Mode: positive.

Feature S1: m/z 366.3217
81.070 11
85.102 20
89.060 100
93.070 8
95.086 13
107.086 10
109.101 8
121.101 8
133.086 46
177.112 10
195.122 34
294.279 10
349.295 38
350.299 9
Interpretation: [M+NH4]+ of C19H40O5; a weak lead is 2-[2-[2-(2-undecoxyethoxy)ethoxy]ethoxy]ethanol, CCCCCCCCCCCOCCOCCOCCOCCO or something close to it. Class: Organooxygen compounds. (p = 0.51). Retention time: 5.2 min.
Annotated peaks: m/z 349.295 C19H41O5+ loss of NH3 | m/z 294.279 C19H36NO+ loss of H8O4 | m/z 195.122 C8H19O5+ loss of C11H25N | m/z 121.101 C9H13+ | m/z 109.101 C8H13+ | m/z 107.086 C8H11+ | m/z 95.086 C7H11+ | m/z 93.070 C7H9+ | m/z 85.102 C6H13+ | m/z 81.070 C6H9+
Candidates for C19H40O5 [M+NH4]+, with the chance of each: 2-[2-[2-(2-undecoxyethoxy)ethoxy]ethoxy]ethanol, CCCCCCCCCCCOCCOCCOCCOCCO (0.26) | not listed (0.74)

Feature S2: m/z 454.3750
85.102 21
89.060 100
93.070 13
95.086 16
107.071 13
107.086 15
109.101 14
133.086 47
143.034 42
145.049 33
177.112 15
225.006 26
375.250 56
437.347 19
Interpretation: C23H52NO7+; most likely C23H48O7 as [M+NH4]+. No structure assigned. (p = 0.78). Retention time: 5.2 min.
Annotated peaks: m/z 437.347 C23H49O7+ loss of NH3 | m/z 177.112 C8H17O4+ | m/z 145.049 C6H9O4+ | m/z 143.034 C6H7O4+ | m/z 133.086 C6H13O3+ | m/z 109.101 C8H13+ | m/z 107.086 C8H11+ | m/z 107.071 C4H11O3+ | m/z 95.086 C7H11+ | m/z 93.070 C7H9+ | m/z 89.060 C4H9O2+ | m/z 85.102 C6H13+
Candidates for C23H48O7 [M+NH4]+, with the chance of each: CCCCCCCCCCCOCCOCCOCCOCCOCCOCCO (0.41) | not listed (0.59)

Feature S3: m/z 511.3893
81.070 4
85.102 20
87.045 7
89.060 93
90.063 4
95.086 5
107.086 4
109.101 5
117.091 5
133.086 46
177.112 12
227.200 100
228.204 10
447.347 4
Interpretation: By mass alone: 133.086 C6H13O3+, 117.091 C6H13O2+, 95.086 C7H11+, 89.060 C4H9O2+, 87.045 C4H7O2+, 85.102 C6H13+. Retention time: 5.2 min.

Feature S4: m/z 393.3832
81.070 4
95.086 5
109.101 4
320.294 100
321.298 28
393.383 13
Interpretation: [M]+ of C25H49N2O; a weak lead is CCCCCC=CCC=CCCCCCCCC(=O)NCCC[N+](C)(C)CC or something close to it. (p = 0.53). Retention time: 5.3 min.
Annotated peaks: m/z 393.383 C25H49N2O+ precursor | m/z 320.294 C21H38NO+ loss of C4H11N | m/z 95.086 C7H11+ | m/z 81.070 C6H9+
Candidates, with the chance of each: CCCCCC=CCC=CCCCCCCCC(=O)NCCC[N+](C)(C)CC as [M]+ (0.53) | N-[3-(diethylamino)propyl]octadeca-9,12-dienamide, CCCCCC=CCC=CCCCCCCCC(=O)NCCCN(CC)CC as [M+H]+ (0.03) | not listed (0.44)

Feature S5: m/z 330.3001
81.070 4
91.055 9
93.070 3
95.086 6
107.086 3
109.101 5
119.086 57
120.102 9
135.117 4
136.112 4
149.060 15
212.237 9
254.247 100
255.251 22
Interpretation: Tentative formulas, best first: C19H40NO3+ (score 0.82, explains 92%). Under C19H40NO3+: peaks explained: 254.247 C16H32NO+, 212.237 C14H30N+, 120.102 C5H14NO2+, 119.086 C9H11+, 109.101 C8H13+, 95.086 C7H11+, 91.055 C7H7+, 81.070 C6H9+. Retention time: 5.4 min.

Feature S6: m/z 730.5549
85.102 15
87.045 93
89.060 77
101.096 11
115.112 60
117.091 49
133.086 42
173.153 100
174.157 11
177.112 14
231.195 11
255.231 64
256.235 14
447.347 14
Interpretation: By mass alone: 133.086 C6H13O3+, 117.091 C6H13O2+, 115.112 C7H15O+, 101.096 C6H13O+, 89.060 C4H9O2+, 87.045 C4H7O2+, 85.102 C6H13+. Retention time: 5.6 min.

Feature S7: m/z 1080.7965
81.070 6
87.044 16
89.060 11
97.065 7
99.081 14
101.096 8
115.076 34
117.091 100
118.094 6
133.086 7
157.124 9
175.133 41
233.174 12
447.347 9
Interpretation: Tentatively CC(O)COC(C)COC(C)COC(C)COC(C)COC(C)COC(C)COC(C)COC(C)COC(C)COC(C)COC(C)COC(C)COC(C)COC(C)COC(C)COC(C)COC(C)CO (C54H110O19, [M+NH4]+). (p = 0.63). Retention time: 5.7 min.
Annotated peaks: m/z 447.347 C28H47O4+ | m/z 233.174 C12H25O4+ | m/z 175.133 C9H19O3+ | m/z 133.086 C6H13O3+ | m/z 117.091 C6H13O2+ | m/z 115.076 C6H11O2+ | m/z 101.096 C6H13O+ | m/z 99.081 C6H11O+ | m/z 97.065 C6H9O+ | m/z 89.060 C4H9O2+ | m/z 87.044 C4H7O2+ | m/z 81.070 C6H9+
Candidates for C54H110O19 [M+NH4]+, with the chance of each: CC(O)COC(C)COC(C)COC(C)COC(C)COC(C)COC(C)COC(C)COC(C)COC(C)COC(C)COC(C)COC(C)COC(C)COC(C)COC(C)COC(C)COC(C)CO (0.63) | not listed (0.37)

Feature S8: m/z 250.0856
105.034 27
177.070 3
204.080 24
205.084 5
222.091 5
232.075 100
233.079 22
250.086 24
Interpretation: Tentatively 2-Cyano-3,3-diphenylacrylic acid, N#CC(C(=O)O)=C(c1ccccc1)c1ccccc1 (C16H11NO2, [M+H]+). (p = 0.67). Retention time: 5.7 min.
Annotated peaks: m/z 250.086 C16H12NO2+ precursor | m/z 232.075 C16H10NO+ loss of H2O | m/z 222.091 C15H12NO+ loss of CO | m/z 204.080 C15H10N+ loss of CH2O2 | m/z 105.034 C7H5O+ loss of C9H7NO
Candidates for C16H11NO2 [M+H]+, with the chance of each: 2-Cyano-3,3-diphenylacrylic acid, N#CC(C(=O)O)=C(c1ccccc1)c1ccccc1 (0.67) | not listed (0.33)

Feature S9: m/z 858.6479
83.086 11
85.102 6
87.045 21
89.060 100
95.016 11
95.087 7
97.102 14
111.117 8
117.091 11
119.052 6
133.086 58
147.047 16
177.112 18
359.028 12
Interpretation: C44H92NO14+; most likely C44H88O14 as [M+NH4]+. No structure assigned. (p = 0.86). Retention time: 6.0 min.
Annotated peaks: m/z 177.112 C8H17O4+ | m/z 133.086 C6H13O3+ | m/z 117.091 C6H13O2+ | m/z 111.117 C8H15+ | m/z 97.102 C7H13+ | m/z 89.060 C4H9O2+ | m/z 87.045 C4H7O2+ | m/z 85.102 C6H13+ | m/z 83.086 C6H11+
Candidates for C44H88O14 [M+NH4]+, with the chance of each: CCCCCCCCC=CCCCCCCCCOCCOCCOCCOCCOCCOCCOCCOCCOCCOCCOCCOCCOCCO (in silico) (0.14) | not listed (0.86)

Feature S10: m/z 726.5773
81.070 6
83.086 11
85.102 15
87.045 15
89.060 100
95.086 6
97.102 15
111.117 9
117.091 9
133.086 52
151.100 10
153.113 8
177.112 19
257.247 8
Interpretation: By mass alone: 153.113 C7H13N4+, 133.086 C6H13O3+, 117.091 C6H13O2+, 111.117 C8H15+, 97.102 C7H13+, 95.086 C7H11+, 89.060 C4H9O2+, 87.045 C4H7O2+, 85.102 C6H13+, 83.086 C6H11+, 81.070 C6H9+. Retention time: 6.0 min.

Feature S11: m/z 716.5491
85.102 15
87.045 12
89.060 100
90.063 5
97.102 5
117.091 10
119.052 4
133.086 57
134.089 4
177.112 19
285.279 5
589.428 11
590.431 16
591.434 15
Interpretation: Tentative composition C36H78NO12+. (p = 0.58). Retention time: 6.1 min.
Annotated peaks: m/z 285.279 C18H37O2+ | m/z 177.112 C8H17O4+ | m/z 133.086 C6H13O3+ | m/z 117.091 C6H13O2+ | m/z 97.102 C7H13+ | m/z 89.060 C4H9O2+ | m/z 87.045 C4H7O2+ | m/z 85.102 C6H13+

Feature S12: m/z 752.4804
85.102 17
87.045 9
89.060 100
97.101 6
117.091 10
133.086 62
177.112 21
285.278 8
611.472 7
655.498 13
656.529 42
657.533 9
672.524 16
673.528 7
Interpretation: [M+NH4]+ of C34H70O14S; a weak lead is CCCCCCCCCCCCCCOCCOCCOCCOCCOCCOCCOCCOCCOCCOCCOS(=O)(=O)O or something close to it. (p = 0.55). Retention time: 6.1 min.
Annotated peaks: m/z 655.498 C34H71O11+ loss of H3NO3S | m/z 611.472 C32H67O10+ loss of C2H7NO4S | m/z 285.278 C18H37O2+ | m/z 177.112 C8H17O4+ | m/z 133.086 C6H13O3+ | m/z 117.091 C6H13O2+ | m/z 97.101 C7H13+ | m/z 89.060 C4H9O2+ | m/z 87.045 C4H7O2+ | m/z 85.102 C6H13+
Candidates for C34H70O14S [M+NH4]+, with the chance of each: CCCCCCCCCCCCCCOCCOCCOCCOCCOCCOCCOCCOCCOCCOCCOS(=O)(=O)O (0.55) | not listed (0.45)

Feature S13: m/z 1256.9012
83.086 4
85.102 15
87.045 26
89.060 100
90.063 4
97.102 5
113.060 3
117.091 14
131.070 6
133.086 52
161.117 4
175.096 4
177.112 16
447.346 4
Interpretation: C62H130NO23+; most likely C62H126O23 as [M+NH4]+. No structure assigned. (p = 0.73). Retention time: 6.2 min.
Annotated peaks: m/z 177.112 C8H17O4+ | m/z 133.086 C6H13O3+ | m/z 131.070 C6H11O3+ | m/z 117.091 C6H13O2+ | m/z 97.102 C7H13+ | m/z 89.060 C4H9O2+ | m/z 87.045 C4H7O2+ | m/z 85.102 C6H13+ | m/z 83.086 C6H11+
Candidates for C62H126O23 [M+NH4]+, with the chance of each: CCCCCCCCCCCCCCCCCCOCCOCCOCCOCCOCCOCCOCCOCCOCCOCCOCCOCCOCCOCCOCCOCCOCCOCCOCCOCCOCCOCCO (0.41) | not listed (0.59)

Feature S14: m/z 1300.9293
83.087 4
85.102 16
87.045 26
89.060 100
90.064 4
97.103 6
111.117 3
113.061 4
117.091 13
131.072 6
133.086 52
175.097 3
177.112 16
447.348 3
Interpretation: C64H134NO24+; most likely C64H130O24 as [M+NH4]+. No structure assigned. (p = 0.74). Retention time: 6.2 min.
Annotated peaks: m/z 177.112 C8H17O4+ | m/z 133.086 C6H13O3+ | m/z 117.091 C6H13O2+ | m/z 89.060 C4H9O2+ | m/z 87.045 C4H7O2+ | m/z 85.102 C6H13+
Candidates for C64H130O24 [M+NH4]+, with the chance of each: CCCCCCCCCCCCCCCCCCOCCOCCOCCOCCOCCOCCOCCOCCOCCOCCOCCOCCOCCOCCOCCOCCOCCOCCOCCOCCOCCOCCOCCO (0.49) | not listed (0.51)

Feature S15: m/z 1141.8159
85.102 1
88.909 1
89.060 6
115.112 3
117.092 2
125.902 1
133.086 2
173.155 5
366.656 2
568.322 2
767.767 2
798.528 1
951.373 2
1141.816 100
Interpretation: By mass alone: 133.086 C6H13O3+, 115.112 C7H15O+, 89.060 C4H9O2+. Retention time: 6.4 min.

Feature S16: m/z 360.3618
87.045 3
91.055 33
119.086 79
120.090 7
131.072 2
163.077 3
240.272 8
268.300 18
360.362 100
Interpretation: [M]+ of C25H46N; a weak lead is (4-ethylphenyl)methyl-dimethyl-tetradecylazanium, CCCCCCCCCCCCCC[N+](C)(C)Cc1ccc(CC)cc1 or something close to it. Class: Benzene and substituted derivatives. This scan alone may not settle the call. (p = 0.54). Retention time: 7.2 min.
Annotated peaks: m/z 360.362 C25H46N+ precursor | m/z 268.300 C18H38N+ loss of C7H8 | m/z 119.086 C9H11+ | m/z 91.055 C7H7+
Candidates for C25H46N [M]+, with the chance of each: (4-ethylphenyl)methyl-dimethyl-tetradecylazanium, CCCCCCCCCCCCCC[N+](C)(C)Cc1ccc(CC)cc1 (0.54) | not listed (0.46)

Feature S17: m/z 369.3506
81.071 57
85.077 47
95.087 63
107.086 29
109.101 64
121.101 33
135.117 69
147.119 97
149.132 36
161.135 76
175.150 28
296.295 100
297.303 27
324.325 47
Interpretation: By mass alone: 149.132 C11H17+, 135.117 C10H15+, 121.101 C9H13+, 109.101 C8H13+, 107.086 C8H11+, 85.077 C4H9N2+. Retention time: 7.4 min.

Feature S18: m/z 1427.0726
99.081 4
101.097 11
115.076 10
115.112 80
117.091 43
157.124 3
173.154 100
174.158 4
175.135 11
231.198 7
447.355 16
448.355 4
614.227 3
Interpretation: By mass alone: 173.154 C10H21O2+, 117.091 C6H13O2+, 115.112 C7H15O+. Retention time: 7.5 min.

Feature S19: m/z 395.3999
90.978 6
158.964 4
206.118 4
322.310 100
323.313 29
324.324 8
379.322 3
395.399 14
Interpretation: Tentative composition C25H51N2O+. (p = 0.74). Retention time: 7.7 min.
Annotated peaks: m/z 395.399 C25H51N2O+ precursor | m/z 322.310 C21H40NO+ loss of C4H11N
Candidates for C25H51N2O [M]+, with the chance of each: CCCCCCCCC=CCCCCCCCC(=O)NCCC[N+](C)(C)CC (0.16) | not listed (0.84)

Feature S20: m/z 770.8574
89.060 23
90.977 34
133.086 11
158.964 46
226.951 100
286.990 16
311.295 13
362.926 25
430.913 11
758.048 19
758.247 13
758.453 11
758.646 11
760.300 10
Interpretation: By mass alone: 133.086 C6H13O3+, 89.060 C4H9O2+. Retention time: 7.8 min.

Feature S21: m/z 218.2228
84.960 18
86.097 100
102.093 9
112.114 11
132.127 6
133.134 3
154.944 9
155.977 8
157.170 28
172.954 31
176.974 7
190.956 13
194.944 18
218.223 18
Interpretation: Tentative composition C11H28N3O+. The call may need more than this one scan. (p = 0.81). Retention time: 8.0 min.
Annotated peaks: m/z 218.223 C11H28N3O+ precursor | m/z 157.170 C9H21N2+ loss of C2H7NO | m/z 86.097 C5H12N+ loss of C6H16N2O

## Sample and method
Source given for the study: environmental samples
Instrument: Q-Exactive
Preparation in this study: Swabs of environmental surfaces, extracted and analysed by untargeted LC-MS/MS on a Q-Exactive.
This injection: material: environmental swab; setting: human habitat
Project: MS Human Habitat Group 2
Keywords: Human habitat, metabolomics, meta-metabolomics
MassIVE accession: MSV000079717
